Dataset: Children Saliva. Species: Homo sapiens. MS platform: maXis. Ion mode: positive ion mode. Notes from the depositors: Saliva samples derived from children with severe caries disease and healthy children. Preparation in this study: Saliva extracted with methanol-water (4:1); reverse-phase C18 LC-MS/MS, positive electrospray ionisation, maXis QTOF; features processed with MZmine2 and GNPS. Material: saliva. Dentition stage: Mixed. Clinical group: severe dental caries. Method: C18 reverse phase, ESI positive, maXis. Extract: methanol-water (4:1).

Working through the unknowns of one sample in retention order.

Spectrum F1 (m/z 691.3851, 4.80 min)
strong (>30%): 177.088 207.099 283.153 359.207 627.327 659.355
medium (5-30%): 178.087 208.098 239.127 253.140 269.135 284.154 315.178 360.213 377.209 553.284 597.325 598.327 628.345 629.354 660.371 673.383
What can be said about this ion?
Likely formula C42H50N4O5 ([M+H]+, ion C42H51N4O5+). A better scan would help confirm this.
Ranked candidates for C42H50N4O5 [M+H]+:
  CCC12CC3CC4(CN5CCC67C(=C(C(=O)OC)CC8(CCOC48)C56)Nc4ccccc47)CN4c5ccccc5C5(CCN(CC(O)C1O)C25)C34: 0.21
  other: 0.79
Annotated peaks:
  177.088 = C6H13N2O4+
  178.087 = C10H12NO2+
  207.099 = C10H13N3O2+•
  208.098 = C11H14NO3+
  239.127 = C13H19O4+
  283.153 = C15H23O5+
  315.178 = C14H25N3O5+•
  359.207 = C19H27N4O3+
  553.284 = C33H37N4O4+
  597.325 = C39H41N4O2+ loss of C3H10O3
  659.355 = C41H47N4O4+ loss of CH4O

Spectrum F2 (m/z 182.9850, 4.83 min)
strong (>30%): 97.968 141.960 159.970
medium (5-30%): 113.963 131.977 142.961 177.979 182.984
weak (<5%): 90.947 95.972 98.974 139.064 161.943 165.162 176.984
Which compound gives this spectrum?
Likely inorganic or metal-containing ion.

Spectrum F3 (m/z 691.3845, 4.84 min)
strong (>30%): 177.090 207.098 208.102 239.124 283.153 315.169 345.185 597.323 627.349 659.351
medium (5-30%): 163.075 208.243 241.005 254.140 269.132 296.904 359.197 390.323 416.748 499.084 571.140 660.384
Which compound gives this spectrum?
Likely formula C42H50N4O5 ([M+H]+, ion C42H51N4O5+). A better scan would help confirm this.
Ranked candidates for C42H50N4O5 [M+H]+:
  CCC12CC3CC4(CN5CCC67C(=C(C(=O)OC)CC8(CCOC48)C56)Nc4ccccc47)CN4c5ccccc5C5(CCN(CC(O)C1O)C25)C34: 0.21
  other: 0.79
Annotated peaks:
  163.075 = C10H11O2+
  177.090 = C11H13O2+
  207.098 = C7H15N2O5+
  254.140 = C13H20NO4+
  269.132 = C21H17+
  315.169 = C18H23N2O3+
  345.185 = C24H25O2+
  359.197 = C20H27N2O4+
  597.323 = C39H41N4O2+ loss of C3H10O3
  627.349 = C41H45N3O3+•

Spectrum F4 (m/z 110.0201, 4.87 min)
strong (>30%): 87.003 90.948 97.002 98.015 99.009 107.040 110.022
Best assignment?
Reads as magnesium adduct ion (MgC2H7O2Na+). A better scan would help confirm this.

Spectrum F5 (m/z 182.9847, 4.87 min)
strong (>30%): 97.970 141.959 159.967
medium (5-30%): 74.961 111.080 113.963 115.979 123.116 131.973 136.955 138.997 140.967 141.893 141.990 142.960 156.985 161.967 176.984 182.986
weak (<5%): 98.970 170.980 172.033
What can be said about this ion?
Likely inorganic or metal-containing ion.

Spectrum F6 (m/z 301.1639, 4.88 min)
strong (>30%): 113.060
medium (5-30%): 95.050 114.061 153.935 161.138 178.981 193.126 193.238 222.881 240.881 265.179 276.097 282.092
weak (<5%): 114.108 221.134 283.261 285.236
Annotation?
Small ions: 161.138 C6H17N4O+, 113.060 C6H9O2+.

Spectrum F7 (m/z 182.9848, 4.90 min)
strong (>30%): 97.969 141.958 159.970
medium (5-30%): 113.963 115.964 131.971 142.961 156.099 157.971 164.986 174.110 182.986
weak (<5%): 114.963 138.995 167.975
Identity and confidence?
Likely inorganic or metal-containing ion.

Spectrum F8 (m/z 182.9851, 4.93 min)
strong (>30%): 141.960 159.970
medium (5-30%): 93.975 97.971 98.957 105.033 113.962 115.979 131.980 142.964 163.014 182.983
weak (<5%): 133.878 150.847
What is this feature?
Likely inorganic or metal-containing ion.

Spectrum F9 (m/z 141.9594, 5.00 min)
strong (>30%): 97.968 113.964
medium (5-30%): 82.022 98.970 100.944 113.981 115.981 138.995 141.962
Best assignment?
Likely inorganic or metal-containing ion. A better scan would help confirm this.

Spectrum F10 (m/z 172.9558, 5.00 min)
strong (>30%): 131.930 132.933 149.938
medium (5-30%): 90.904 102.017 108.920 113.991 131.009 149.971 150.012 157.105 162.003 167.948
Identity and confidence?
Likely inorganic or metal-containing ion.

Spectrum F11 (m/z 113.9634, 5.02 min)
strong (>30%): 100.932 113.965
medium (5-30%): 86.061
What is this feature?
Likely inorganic or metal-containing ion. A better scan would help confirm this.

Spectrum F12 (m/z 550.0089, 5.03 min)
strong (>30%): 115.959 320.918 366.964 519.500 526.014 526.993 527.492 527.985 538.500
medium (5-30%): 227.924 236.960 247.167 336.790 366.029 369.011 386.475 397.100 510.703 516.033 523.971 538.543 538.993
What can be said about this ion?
Not annotated.

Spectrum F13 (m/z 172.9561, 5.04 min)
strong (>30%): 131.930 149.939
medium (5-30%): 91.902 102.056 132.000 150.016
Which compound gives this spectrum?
Likely inorganic or metal-containing ion.

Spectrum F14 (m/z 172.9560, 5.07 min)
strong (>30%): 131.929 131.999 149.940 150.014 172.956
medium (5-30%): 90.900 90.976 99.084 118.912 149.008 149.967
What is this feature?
Likely inorganic or metal-containing ion.

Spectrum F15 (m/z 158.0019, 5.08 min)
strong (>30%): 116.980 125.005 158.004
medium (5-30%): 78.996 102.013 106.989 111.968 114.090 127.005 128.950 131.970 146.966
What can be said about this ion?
Likely inorganic or metal-containing ion. A better scan would help confirm this.
